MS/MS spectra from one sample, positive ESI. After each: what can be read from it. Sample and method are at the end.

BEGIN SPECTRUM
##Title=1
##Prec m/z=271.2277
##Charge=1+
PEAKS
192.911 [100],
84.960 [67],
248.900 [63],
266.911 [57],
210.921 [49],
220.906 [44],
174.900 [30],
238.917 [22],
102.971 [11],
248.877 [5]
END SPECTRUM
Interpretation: Likely inorganic or metal-containing ion. Confidence 0.80. Eluted at 30 s.

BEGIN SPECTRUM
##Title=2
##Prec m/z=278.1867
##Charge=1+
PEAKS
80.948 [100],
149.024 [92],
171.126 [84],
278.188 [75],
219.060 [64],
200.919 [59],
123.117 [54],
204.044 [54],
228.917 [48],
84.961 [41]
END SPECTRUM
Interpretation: By mass alone: 123.117 C9H15+. Formula: undetermined. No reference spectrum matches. Eluted at 133 s.

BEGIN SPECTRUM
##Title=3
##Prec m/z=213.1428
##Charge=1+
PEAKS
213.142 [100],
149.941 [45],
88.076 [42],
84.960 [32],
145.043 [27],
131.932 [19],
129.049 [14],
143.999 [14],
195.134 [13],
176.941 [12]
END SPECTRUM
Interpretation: Formula: undetermined. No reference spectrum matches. Eluted at 183 s.

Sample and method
Source: Zea mays
MS platform: Q-Exactive
Preparation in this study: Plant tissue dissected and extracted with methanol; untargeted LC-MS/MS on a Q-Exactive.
Extract: methanol
Material: corn plant tissue
Treatment: untreated control
Project: Corn-Bacillus Interaction V
